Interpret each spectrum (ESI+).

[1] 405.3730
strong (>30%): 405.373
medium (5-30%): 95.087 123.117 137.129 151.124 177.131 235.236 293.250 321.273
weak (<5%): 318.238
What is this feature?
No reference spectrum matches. No formula scored well. Low-mass fragments fit 151.124 C9H15N2+, 95.087 C7H11+. It comes off at 5.7 min.

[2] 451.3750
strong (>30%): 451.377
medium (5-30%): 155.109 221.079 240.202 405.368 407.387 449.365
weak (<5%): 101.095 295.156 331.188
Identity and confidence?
Tentative composition C28H51O4+. A better scan would help confirm this. It comes off at 5.8 min.

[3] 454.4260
strong (>30%): 166.123 [C10H16NO+] 184.133 [C10H18NO2+] 270.319 [C18H40N+] 436.414 [C28H54NO2+ (H2O lost)] 437.421 454.425 [precursor]
medium (5-30%): 138.129 [C9H16N+] 268.295 408.421 [C27H54NO+ (CH2O2 lost)] 414.272
What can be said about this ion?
[M+H]+ of C28H55NO3; a weak lead is 10-(octadecylamino)-10-oxodecanoic acid, CCCCCCCCCCCCCCCCCCNC(=O)CCCCCCCCC(=O)O or something close to it. Likely class: Fatty Acyls. (p = 0.62). It comes off at 5.9 min.
Ranked candidates for C28H55NO3 [M+H]+: 10-(octadecylamino)-10-oxodecanoic acid, CCCCCCCCCCCCCCCCCCNC(=O)CCCCCCCCC(=O)O 0.62; none of these 0.38

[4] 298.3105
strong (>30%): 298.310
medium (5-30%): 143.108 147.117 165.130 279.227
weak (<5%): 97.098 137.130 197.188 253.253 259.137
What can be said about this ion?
Tentative composition C19H40NO+. It comes off at 5.6 min.

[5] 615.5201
strong (>30%): 263.237 [C18H31O+] 281.250 [C18H33O2+] 295.228 [C18H31O3+] 299.259 [C18H35O3+] 300.258 337.235 [C20H33O4+] 613.439
medium (5-30%): 165.163 [C12H21+] 264.240 335.218
Annotation?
Tentative composition C36H71O7+. (p = 0.55). It comes off at 5.6 min.
Ranked candidates for C36H70O7 [M+H]+: CCCCCCCCC(O)C(O)CCCCCCCC(=O)OC(CCCCCCCC(=O)O)C(O)CCCCCCCC 0.15; none of these 0.85

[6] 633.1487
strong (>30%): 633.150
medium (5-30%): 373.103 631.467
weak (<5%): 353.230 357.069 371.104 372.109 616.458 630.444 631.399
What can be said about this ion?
Tentative composition C27H30NaO16+. This ion alone may not settle the call. It comes off at 5.7 min.

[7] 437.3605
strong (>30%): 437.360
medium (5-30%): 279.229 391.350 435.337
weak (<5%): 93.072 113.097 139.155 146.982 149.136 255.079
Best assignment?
Tentative composition C27H49O4+. A better scan would help confirm this. It comes off at 5.6 min.

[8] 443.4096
strong (>30%): 83.087 [C6H11+] 97.101 [C7H13+] 111.118 [C8H15+] 125.132 [C9H17+] 139.148 [C10H19+] 175.146 [C13H19+] 221.188 [C15H25O+] 265.253 407.388 [C27H51O2+ (2 H2O lost)] 441.355
Which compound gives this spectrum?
Tentative composition C27H55O4+. A better scan would help confirm this. (p = 0.78). It comes off at 5.7 min.

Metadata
Sample origin: Homo sapiens
Acquired on: maXis
Study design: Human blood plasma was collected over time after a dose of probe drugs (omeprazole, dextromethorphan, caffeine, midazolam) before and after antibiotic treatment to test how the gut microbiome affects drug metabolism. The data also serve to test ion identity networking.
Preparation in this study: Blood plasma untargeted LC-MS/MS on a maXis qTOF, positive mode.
This injection: time: 005 min after dosing; method: LC-MS/MS positive mode maXis; treatment: probe drugs (omeprazole, dextromethorphan, caffeine, midazolam); clinical group: after antibiotics; material: blood plasma
Title: INN - Drug Metabolism Blood
Tags: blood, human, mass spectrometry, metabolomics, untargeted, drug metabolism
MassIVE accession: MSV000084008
